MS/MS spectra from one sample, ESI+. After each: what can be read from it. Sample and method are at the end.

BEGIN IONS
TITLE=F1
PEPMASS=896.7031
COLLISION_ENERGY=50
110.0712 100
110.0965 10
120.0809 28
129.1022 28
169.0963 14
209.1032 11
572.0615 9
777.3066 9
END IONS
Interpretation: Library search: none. No formula scored well. Fragments with one fitting formula: 129.1022 C6H13N2O+, 120.0809 C8H10N+, 110.0965 C7H12N+, 110.0712 C5H8N3+. Possible markers: 120.0809 (phenylalanine immonium), 110.0712 (histidine immonium). The spectrum may be mixed. Observed at 786 s.

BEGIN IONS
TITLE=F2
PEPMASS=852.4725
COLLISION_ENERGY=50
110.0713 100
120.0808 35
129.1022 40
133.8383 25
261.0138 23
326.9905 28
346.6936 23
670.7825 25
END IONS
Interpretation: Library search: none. No formula scored well. Fragments with one fitting formula: 129.1022 C6H13N2O+, 120.0808 C8H10N+, 110.0713 C5H8N3+. Possible markers: 120.0808 (phenylalanine immonium), 110.0713 (histidine immonium). The spectrum may be mixed. Observed at 786 s.

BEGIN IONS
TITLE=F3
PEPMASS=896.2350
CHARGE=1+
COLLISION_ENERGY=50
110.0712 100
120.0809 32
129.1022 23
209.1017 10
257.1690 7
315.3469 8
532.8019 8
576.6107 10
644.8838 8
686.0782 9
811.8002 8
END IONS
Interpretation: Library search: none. No formula scored well. Fragments with one fitting formula: 129.1022 C6H13N2O+, 120.0809 C8H10N+, 110.0712 C5H8N3+. Possible markers: 120.0809 (phenylalanine immonium), 110.0712 (histidine immonium). Observed at 787 s.

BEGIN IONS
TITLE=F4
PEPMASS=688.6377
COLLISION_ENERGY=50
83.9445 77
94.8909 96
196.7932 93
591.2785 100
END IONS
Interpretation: Reads as inorganic or metal-containing ion. (p = 0.65). Observed at 788 s.

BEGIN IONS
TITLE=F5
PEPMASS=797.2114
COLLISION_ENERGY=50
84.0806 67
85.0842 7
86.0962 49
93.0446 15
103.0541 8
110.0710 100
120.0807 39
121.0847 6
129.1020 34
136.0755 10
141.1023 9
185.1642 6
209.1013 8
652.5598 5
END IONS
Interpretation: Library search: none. No formula scored well. Fragments with one fitting formula: 141.1023 C7H13N2O+, 136.0755 C8H10NO+, 129.1020 C6H13N2O+, 120.0807 C8H10N+, 110.0710 C5H8N3+, 103.0541 C8H7+, 93.0446 C5H5N2+, 86.0962 C5H12N+, 84.0806 C5H10N+. Possible markers: 120.0807 (phenylalanine immonium), 110.0710 (histidine immonium), 86.0962 (leucine or isoleucine immonium). The spectrum may be mixed. Observed at 790 s.

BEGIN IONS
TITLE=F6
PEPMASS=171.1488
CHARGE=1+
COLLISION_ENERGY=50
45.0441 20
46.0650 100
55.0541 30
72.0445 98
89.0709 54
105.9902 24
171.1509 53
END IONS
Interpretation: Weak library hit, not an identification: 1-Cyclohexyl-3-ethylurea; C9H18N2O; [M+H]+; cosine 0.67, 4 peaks. Candidate ion formulas, none certain: C9H19N2O+ 0.89. If right, neutral C9H18N2O, [M+H]+. If C9H19N2O+: main product ions: 89.0709 C3H9N2O+, 72.0445 C3H6NO+, 55.0541 C4H7+, 46.0650 C2H8N+. Observed at 793 s.

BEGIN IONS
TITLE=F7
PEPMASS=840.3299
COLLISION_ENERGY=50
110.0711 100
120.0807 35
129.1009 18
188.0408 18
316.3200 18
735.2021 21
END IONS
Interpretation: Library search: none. No formula scored well. Fragments with one fitting formula: 120.0807 C8H10N+, 110.0711 C5H8N3+. Possible markers: 120.0807 (phenylalanine immonium), 110.0711 (histidine immonium). The spectrum may be mixed. Observed at 801 s.

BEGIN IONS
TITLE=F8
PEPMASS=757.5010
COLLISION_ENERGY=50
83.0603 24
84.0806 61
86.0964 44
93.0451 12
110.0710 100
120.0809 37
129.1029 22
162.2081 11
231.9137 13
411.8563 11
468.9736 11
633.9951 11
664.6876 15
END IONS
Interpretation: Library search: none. No formula scored well. Fragments with one fitting formula: 120.0809 C8H10N+, 110.0710 C5H8N3+, 93.0451 C5H5N2+, 86.0964 C5H12N+, 84.0806 C5H10N+, 83.0603 C4H7N2+. Possible markers: 120.0809 (phenylalanine immonium), 110.0710 (histidine immonium), 86.0964 (leucine or isoleucine immonium). The spectrum may be mixed. Observed at 802 s.

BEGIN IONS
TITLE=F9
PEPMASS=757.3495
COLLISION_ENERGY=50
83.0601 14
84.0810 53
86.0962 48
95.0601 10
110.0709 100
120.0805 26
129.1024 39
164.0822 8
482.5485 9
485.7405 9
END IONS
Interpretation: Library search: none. No formula scored well. Fragments with one fitting formula: 129.1024 C6H13N2O+, 120.0805 C8H10N+, 110.0709 C5H8N3+, 95.0601 C5H7N2+, 86.0962 C5H12N+, 84.0810 C5H10N+, 83.0601 C4H7N2+. Possible markers: 120.0805 (phenylalanine immonium), 110.0709 (histidine immonium), 86.0962 (leucine or isoleucine immonium). The spectrum may be mixed. Observed at 803 s.

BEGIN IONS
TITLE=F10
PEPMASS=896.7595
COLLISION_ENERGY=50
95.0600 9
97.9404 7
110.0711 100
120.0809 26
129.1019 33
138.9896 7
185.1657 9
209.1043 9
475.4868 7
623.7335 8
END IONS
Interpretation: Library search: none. No formula scored well. Fragments with one fitting formula: 129.1019 C6H13N2O+, 120.0809 C8H10N+, 110.0711 C5H8N3+, 95.0600 C5H7N2+. Possible markers: 120.0809 (phenylalanine immonium), 110.0711 (histidine immonium). The spectrum may be mixed. Observed at 805 s.

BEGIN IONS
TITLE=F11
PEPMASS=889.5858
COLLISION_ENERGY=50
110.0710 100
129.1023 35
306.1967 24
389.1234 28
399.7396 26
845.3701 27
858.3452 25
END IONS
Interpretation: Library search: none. No formula scored well. Fragments with one fitting formula: 129.1023 C6H13N2O+, 110.0710 C5H8N3+. Possible markers: 110.0710 (histidine immonium). The spectrum may be mixed. Observed at 807 s.

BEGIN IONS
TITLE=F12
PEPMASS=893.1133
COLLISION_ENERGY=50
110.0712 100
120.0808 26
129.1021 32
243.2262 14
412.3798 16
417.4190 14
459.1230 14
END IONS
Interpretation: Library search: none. No formula scored well. Fragments with one fitting formula: 129.1021 C6H13N2O+, 120.0808 C8H10N+, 110.0712 C5H8N3+. Possible markers: 120.0808 (phenylalanine immonium), 110.0712 (histidine immonium). The spectrum may be mixed. Observed at 808 s.

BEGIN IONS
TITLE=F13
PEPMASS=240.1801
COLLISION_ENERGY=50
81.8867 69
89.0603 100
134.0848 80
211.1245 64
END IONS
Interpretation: Tentative composition C10H26NO5+. Some main peaks are unassigned, so the spectrum may be mixed. Observed at 809 s.

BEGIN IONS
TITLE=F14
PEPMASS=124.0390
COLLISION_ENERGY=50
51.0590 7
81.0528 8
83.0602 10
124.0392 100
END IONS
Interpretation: Tentative composition C6H6NO2+. Observed at 810 s.

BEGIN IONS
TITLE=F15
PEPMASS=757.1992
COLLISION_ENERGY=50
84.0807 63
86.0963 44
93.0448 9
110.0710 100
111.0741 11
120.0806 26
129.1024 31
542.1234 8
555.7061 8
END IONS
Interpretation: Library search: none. No formula scored well. Fragments with one fitting formula: 129.1024 C6H13N2O+, 120.0806 C8H10N+, 110.0710 C5H8N3+, 93.0448 C5H5N2+, 86.0963 C5H12N+, 84.0807 C5H10N+. Possible markers: 120.0806 (phenylalanine immonium), 110.0710 (histidine immonium), 86.0963 (leucine or isoleucine immonium). The spectrum may be mixed. Observed at 812 s.

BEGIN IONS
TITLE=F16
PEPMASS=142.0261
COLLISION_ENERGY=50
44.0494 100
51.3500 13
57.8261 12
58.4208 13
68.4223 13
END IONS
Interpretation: [M+H]+ of C2H8NO4P, probably Ethanolamine phosphate, NCCOP(=O)(O)O. A better scan would help confirm this. (p = 0.71). Observed at 813 s.
Peaks:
44.0494: C2H6N+ (H3PO4 lost)
Chance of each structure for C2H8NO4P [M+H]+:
Ethanolamine phosphate, NCCOP(=O)(O)O: 71%
other: 29%

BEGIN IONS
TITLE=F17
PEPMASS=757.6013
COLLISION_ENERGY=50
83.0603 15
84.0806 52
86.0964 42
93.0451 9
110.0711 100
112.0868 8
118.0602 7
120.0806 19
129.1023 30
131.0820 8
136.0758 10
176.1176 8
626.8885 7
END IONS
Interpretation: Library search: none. No formula scored well. Fragments with one fitting formula: 136.0758 C8H10NO+, 129.1023 C6H13N2O+, 120.0806 C8H10N+, 112.0868 C5H10N3+, 110.0711 C5H8N3+, 86.0964 C5H12N+, 84.0806 C5H10N+, 83.0603 C4H7N2+. Possible markers: 120.0806 (phenylalanine immonium), 110.0711 (histidine immonium), 86.0964 (leucine or isoleucine immonium). The spectrum may be mixed. Observed at 814 s.

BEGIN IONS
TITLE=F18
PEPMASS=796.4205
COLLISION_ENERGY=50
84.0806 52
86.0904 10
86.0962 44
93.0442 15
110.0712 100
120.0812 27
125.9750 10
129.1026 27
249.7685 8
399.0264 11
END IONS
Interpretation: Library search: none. No formula scored well. Fragments with one fitting formula: 110.0712 C5H8N3+, 93.0442 C5H5N2+, 86.0962 C5H12N+, 84.0806 C5H10N+. Possible markers: 110.0712 (histidine immonium), 86.0962 (leucine or isoleucine immonium), 84.0806 (lysine or pipecolate immonium). Observed at 814 s.

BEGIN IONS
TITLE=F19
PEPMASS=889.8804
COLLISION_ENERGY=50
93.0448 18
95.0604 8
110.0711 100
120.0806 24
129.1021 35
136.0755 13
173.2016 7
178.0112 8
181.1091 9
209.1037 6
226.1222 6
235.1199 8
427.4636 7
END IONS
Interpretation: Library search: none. No formula scored well. Fragments with one fitting formula: 136.0755 C8H10NO+, 129.1021 C6H13N2O+, 120.0806 C8H10N+, 110.0711 C5H8N3+, 95.0604 C5H7N2+, 93.0448 C5H5N2+. Possible markers: 120.0806 (phenylalanine immonium), 110.0711 (histidine immonium). The spectrum may be mixed. Observed at 815 s.

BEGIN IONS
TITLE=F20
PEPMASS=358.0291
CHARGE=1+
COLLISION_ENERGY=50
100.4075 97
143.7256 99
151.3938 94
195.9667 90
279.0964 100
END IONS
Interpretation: Tentative composition C11H14NNaO9P+. A better scan would help confirm this. Some main peaks are unassigned, so the spectrum may be mixed. Observed at 817 s.

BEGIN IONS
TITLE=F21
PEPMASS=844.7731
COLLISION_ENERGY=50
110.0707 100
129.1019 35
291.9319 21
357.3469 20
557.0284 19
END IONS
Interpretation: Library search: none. No formula scored well. Fragments with one fitting formula: 129.1019 C6H13N2O+, 110.0707 C5H8N3+. Possible markers: 110.0707 (histidine immonium). The spectrum may be mixed. Observed at 818 s.

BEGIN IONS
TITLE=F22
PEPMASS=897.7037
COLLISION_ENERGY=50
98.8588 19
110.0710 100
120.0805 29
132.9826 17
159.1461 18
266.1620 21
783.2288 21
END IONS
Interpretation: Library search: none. No formula scored well. Fragments with one fitting formula: 120.0805 C8H10N+, 110.0710 C5H8N3+. Possible markers: 120.0805 (phenylalanine immonium), 110.0710 (histidine immonium). The spectrum may be mixed. Observed at 819 s.

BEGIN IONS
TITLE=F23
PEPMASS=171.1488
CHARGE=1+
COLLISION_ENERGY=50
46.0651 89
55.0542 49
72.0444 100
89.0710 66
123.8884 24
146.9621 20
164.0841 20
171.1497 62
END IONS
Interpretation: [M+H]+ of C9H18N2O, probably 3-Cyclohexyl-1,1-dimethylurea, CN(C)C(=O)NC1CCCCC1. Likely class: Organic carbonic acids and derivatives. (p = 0.90). Observed at 821 s.
Peaks:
46.0651: C2H8N+ (C7H11NO lost)
55.0542: C4H7+ (C5H12N2O lost)
72.0444: C3H6NO+ (C6H13N lost)
89.0710: C3H9N2O+ (C6H10 lost)
171.1497: C9H19N2O+ (precursor)
Chance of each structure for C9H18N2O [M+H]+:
3-Cyclohexyl-1,1-dimethylurea, CN(C)C(=O)NC1CCCCC1: 90%
other: 10%

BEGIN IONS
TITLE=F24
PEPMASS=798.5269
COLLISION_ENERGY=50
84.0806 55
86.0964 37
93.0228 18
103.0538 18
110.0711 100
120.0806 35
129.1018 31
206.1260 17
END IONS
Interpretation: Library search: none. No formula scored well. Fragments with one fitting formula: 129.1018 C6H13N2O+, 120.0806 C8H10N+, 110.0711 C5H8N3+, 103.0538 C8H7+, 86.0964 C5H12N+, 84.0806 C5H10N+. Possible markers: 120.0806 (phenylalanine immonium), 110.0711 (histidine immonium), 86.0964 (leucine or isoleucine immonium). Observed at 823 s.

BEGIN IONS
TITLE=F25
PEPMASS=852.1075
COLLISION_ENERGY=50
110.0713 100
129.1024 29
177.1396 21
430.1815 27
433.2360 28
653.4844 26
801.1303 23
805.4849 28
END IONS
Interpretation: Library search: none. No formula scored well. Fragments with one fitting formula: 129.1024 C6H13N2O+, 110.0713 C5H8N3+. Possible markers: 110.0713 (histidine immonium). Observed at 824 s.

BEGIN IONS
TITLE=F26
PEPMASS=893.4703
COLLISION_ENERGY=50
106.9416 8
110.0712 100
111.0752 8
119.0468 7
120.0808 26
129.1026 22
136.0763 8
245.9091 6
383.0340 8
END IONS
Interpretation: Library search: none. No formula scored well. Fragments with one fitting formula: 120.0808 C8H10N+, 110.0712 C5H8N3+. Possible markers: 120.0808 (phenylalanine immonium), 110.0712 (histidine immonium). The spectrum may be mixed. Observed at 826 s.

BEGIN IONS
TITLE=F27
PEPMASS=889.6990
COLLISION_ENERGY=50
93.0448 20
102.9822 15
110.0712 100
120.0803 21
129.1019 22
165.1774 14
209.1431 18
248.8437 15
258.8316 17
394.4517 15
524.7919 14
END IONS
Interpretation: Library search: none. No formula scored well. Fragments with one fitting formula: 129.1019 C6H13N2O+, 120.0803 C8H10N+, 110.0712 C5H8N3+, 93.0448 C5H5N2+. Possible markers: 120.0803 (phenylalanine immonium), 110.0712 (histidine immonium). The spectrum may be mixed. Observed at 826 s.

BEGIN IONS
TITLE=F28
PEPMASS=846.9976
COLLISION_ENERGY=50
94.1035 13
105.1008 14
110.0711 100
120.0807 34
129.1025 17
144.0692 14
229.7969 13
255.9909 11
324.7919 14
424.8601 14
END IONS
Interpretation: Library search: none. No formula scored well. Fragments with one fitting formula: 129.1025 C6H13N2O+, 120.0807 C8H10N+, 110.0711 C5H8N3+. Possible markers: 120.0807 (phenylalanine immonium), 110.0711 (histidine immonium). The spectrum may be mixed. Observed at 827 s.

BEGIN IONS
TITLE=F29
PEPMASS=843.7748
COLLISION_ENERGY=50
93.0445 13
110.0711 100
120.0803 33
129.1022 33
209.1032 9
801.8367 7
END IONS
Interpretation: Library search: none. No formula scored well. Fragments with one fitting formula: 129.1022 C6H13N2O+, 120.0803 C8H10N+, 110.0711 C5H8N3+, 93.0445 C5H5N2+. Possible markers: 120.0803 (phenylalanine immonium), 110.0711 (histidine immonium). The spectrum may be mixed. Observed at 828 s.

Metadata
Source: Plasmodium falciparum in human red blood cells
MS platform: Thermo Orbitrap Exploris 240
Run details: time: 8 h; dose: 41 µM; material: red blood cells; strain: PfD7-GFP; health: infected; chromatography: HILIC; Atlantis Premier BEH Z-HILIC (100 x 2.1mm, 1.7um)
Project: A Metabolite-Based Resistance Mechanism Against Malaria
